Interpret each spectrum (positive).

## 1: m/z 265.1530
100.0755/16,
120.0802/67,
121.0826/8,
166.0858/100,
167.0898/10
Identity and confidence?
Tentatively 2-(5-aminopentanoylamino)-3-phenylpropanoic acid, NCCCCC(=O)NC(Cc1ccccc1)C(=O)O or a related isomer (C14H20N2O3, [M+H]+). Likely class: Carboxylic acids and derivatives. Observed at 1.3 min.
Ranked candidates for C14H20N2O3 [M+H]+: 2-(5-aminopentanoylamino)-3-phenylpropanoic acid, NCCCCC(=O)NC(Cc1ccccc1)C(=O)O: 0.24 | 2-(4-aminopentanoylamino)-3-phenylpropanoic acid, CC(N)CCC(=O)NC(Cc1ccccc1)C(=O)O: 0.11 | 2-[(4-amino-2-methylbutanoyl)amino]-3-phenylpropanoic acid, CC(CCN)C(=O)NC(Cc1ccccc1)C(=O)O: 0.04 | none of these: 0.61
Peak formulas, by exact mass: m/z 166.0858 C9H12NO2+ (loss of C5H9NO) | m/z 120.0802 C8H10N+ | m/z 100.0755 C5H10NO+

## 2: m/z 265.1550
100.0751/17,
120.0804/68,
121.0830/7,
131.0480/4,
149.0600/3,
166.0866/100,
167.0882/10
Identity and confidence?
Best ion formula, uncertain: C14H21N2O3+. A better scan would help confirm this. Observed at 1.3 min.
Peak formulas, by exact mass: m/z 166.0866 C9H12NO2+ (loss of C5H9NO) | m/z 120.0804 C8H10N+ | m/z 100.0751 C5H10NO+

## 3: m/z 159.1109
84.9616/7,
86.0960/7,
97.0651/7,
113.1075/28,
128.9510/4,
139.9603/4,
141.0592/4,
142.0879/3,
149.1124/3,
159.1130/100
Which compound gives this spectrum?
Fragments with one fitting formula: 86.0960 C5H12N+. No formula scored well. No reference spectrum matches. Observed at 1.3 min.

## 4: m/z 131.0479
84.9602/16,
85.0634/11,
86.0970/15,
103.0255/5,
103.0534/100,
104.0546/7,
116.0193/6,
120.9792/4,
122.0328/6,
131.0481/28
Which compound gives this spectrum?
Mass differences fit CO to 103.0534. Fragments with one fitting formula: 103.0534 C8H7+. No formula scored well. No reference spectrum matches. Observed at 1.3 min.

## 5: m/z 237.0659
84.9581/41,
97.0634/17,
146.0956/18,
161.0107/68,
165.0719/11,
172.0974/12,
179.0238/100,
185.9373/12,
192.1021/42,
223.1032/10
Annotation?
No formula scored well. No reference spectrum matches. Observed at 1.4 min.

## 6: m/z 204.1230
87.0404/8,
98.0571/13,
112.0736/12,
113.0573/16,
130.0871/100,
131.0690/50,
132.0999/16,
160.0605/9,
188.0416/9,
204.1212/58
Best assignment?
Best ion formula, uncertain: C9H18NO4+. Observed at 1.4 min.

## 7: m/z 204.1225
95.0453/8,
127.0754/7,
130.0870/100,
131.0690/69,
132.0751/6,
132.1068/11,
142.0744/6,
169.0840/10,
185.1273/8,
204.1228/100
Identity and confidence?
Best ion formula, uncertain: C9H18NO4+. Observed at 1.4 min.

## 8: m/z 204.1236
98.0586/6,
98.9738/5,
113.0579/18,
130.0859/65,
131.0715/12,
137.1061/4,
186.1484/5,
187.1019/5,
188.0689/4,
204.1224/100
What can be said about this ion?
Best ion formula, uncertain: C9H18NO4+. A better scan would help confirm this. Observed at 1.5 min.
Peak formulas, by exact mass: m/z 204.1224 C9H18NO4+ precursor | m/z 130.0859 C6H12NO2+ (loss of C3H6O2)

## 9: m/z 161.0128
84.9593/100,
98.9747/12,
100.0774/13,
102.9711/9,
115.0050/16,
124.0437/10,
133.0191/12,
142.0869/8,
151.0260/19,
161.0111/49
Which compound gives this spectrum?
Reads as calcium adduct ion (CaC4H9O4+). A better scan would help confirm this. Observed at 1.5 min.

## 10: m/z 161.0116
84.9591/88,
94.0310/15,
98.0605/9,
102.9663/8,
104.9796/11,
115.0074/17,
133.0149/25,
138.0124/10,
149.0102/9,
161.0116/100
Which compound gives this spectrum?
Reads as calcium adduct ion (CaC4H9O4+). A better scan would help confirm this. Observed at 1.5 min.

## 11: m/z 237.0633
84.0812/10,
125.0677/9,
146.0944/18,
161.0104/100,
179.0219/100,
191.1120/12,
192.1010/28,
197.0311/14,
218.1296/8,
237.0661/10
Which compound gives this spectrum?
Best ion formula, uncertain: C9H14KN2O3+. A better scan would help confirm this. Observed at 1.5 min.
Peak formulas, by exact mass: m/z 197.0311 C6H10KN2O3+ (loss of C3H4) | m/z 179.0219 C6H8KN2O2+ (loss of C3H6O) | m/z 161.0104 C6H6KN2O+ (loss of C3H8O2) | m/z 84.0812 C5H10N+

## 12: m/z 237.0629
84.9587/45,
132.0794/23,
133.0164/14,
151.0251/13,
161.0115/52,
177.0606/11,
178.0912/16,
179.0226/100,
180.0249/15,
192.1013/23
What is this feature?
Best ion formula, uncertain: C9H14KN2O3+. A better scan would help confirm this. Observed at 1.6 min.

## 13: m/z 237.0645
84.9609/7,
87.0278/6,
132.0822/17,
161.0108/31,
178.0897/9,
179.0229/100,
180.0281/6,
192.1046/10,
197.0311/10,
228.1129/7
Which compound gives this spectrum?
Best ion formula, uncertain: C9H14KN2O3+. A better scan would help confirm this. Observed at 1.7 min.

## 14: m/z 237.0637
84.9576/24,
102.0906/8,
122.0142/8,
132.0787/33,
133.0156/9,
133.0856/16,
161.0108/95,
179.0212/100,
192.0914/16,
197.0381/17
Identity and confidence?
Best ion formula, uncertain: C9H14KN2O3+. Observed at 1.7 min.
Peak formulas, by exact mass: m/z 179.0212 C6H8KN2O2+ (loss of C3H6O) | m/z 161.0108 C6H6KN2O+ (loss of C3H8O2) | m/z 133.0856 C6H13O3+ | m/z 133.0156 C5H6KN2+ | m/z 102.0906 C5H12NO+

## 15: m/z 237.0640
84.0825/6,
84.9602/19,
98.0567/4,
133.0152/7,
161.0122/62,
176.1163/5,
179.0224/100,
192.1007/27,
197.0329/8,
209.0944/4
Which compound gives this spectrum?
Best ion formula, uncertain: C9H14KN2O3+. A better scan would help confirm this. Observed at 1.8 min.

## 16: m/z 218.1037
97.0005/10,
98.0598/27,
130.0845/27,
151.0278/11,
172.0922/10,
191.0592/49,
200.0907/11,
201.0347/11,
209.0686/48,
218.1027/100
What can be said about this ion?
Fragments with one fitting formula: 98.0598 C5H8NO+. No formula scored well. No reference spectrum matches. Observed at 1.8 min.

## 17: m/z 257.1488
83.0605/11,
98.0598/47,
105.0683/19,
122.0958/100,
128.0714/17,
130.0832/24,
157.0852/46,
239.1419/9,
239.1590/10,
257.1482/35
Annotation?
Formula candidates: C12H21N2O4+ (36% of fragment height). The first would be C12H20N2O4 as [M+H]+. Assuming C12H21N2O4+: peaks explained: 157.0852 C8H13O3+, 122.0958 C8H12N+, 98.0598 C5H8NO+, 83.0605 C4H7N2+. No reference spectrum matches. Observed at 1.8 min.

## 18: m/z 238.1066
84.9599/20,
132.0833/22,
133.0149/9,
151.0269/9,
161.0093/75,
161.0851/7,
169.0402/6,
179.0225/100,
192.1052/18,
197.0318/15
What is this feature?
Best ion formula, uncertain: C12H16NO4+. A better scan would help confirm this. Some main peaks are unassigned, so the spectrum may be mixed. Observed at 1.8 min.

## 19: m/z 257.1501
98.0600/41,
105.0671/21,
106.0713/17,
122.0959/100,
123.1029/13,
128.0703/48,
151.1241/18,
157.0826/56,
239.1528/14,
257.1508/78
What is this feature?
Fragments with one fitting formula: 128.0703 C6H10NO2+, 122.0959 C8H12N+, 98.0600 C5H8NO+. No formula scored well. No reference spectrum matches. Observed at 1.8 min.

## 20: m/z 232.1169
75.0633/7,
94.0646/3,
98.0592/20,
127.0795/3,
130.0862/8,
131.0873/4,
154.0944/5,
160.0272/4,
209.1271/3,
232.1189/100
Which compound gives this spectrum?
Fragments with one fitting formula: 130.0862 C6H12NO2+, 94.0646 C6H8N+. No formula scored well. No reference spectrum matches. Observed at 1.9 min.

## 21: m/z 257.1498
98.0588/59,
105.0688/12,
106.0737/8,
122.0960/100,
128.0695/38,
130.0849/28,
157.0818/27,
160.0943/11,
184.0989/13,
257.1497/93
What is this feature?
Fragments with one fitting formula: 122.0960 C8H12N+. No formula scored well. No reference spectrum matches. Observed at 1.9 min.

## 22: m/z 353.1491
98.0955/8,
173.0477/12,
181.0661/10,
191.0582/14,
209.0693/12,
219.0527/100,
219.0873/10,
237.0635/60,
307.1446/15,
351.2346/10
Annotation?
C20H21N2O4+; most likely C20H20N2O4 as [M+H]+. No structure assigned. Observed at 1.9 min.
Ranked candidates for C20H20N2O4 [M+H]+: CCOC(=O)CC1CC(C(=O)OCC)=C(c2ccccc2)C1(C#N)C#N: 0.21 | none of these: 0.79
Peak formulas, by exact mass: m/z 219.0527 C11H9NO4+• | m/z 209.0693 C13H9N2O+ | m/z 98.0955 C6H12N+

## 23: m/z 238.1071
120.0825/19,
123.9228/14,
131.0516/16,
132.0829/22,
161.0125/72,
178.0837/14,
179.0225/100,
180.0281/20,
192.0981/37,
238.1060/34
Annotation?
Best ion formula, uncertain: C12H16NO4+. Observed at 1.9 min.

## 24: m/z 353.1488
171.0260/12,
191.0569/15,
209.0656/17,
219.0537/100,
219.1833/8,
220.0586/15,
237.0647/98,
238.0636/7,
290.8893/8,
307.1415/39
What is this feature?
Best ion formula, uncertain: C20H21N2O4+. Observed at 1.9 min.
Peak formulas, by exact mass: m/z 237.0647 C14H9N2O2+ | m/z 191.0569 C10H9NO3+•

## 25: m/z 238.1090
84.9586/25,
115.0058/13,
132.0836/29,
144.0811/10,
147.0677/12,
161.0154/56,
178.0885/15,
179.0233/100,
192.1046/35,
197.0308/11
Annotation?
Mass differences fit C2H4O2 to 178.0885. No formula scored well. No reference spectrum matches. Observed at 1.9 min.

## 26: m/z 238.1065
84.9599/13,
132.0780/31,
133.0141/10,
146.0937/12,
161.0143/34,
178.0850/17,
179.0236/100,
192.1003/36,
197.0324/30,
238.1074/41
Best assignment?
Best ion formula, uncertain: C12H16NO4+. A better scan would help confirm this. Some main peaks are unassigned, so the spectrum may be mixed. Observed at 1.9 min.

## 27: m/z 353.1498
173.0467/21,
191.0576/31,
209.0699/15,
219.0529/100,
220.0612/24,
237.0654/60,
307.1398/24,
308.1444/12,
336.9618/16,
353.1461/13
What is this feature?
Best ion formula, uncertain: C20H21N2O4+. Observed at 1.9 min.

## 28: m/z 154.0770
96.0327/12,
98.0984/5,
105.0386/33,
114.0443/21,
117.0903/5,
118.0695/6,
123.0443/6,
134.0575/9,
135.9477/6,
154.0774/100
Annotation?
No formula scored well. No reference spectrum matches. Observed at 1.9 min.

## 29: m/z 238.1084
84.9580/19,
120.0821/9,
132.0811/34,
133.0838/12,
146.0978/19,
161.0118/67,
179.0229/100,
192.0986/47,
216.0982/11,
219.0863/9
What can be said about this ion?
Best ion formula, uncertain: C12H16NO4+. A better scan would help confirm this. Observed at 1.9 min.

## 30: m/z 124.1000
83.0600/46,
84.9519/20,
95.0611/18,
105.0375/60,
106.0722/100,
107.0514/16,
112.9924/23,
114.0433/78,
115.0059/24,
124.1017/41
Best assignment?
Fragments with one fitting formula: 83.0600 C4H7N2+. No formula scored well. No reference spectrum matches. Observed at 1.9 min.

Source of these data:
Sample origin: Homo sapiens
MS platform: maXis
Study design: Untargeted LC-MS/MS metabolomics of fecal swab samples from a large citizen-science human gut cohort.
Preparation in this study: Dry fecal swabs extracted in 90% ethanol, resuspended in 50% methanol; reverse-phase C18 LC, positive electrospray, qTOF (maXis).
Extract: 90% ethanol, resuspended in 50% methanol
Material: feces
Clinical group: unhealthy (not otherwise specified)
Study: AmericanGut3K dataset
MassIVE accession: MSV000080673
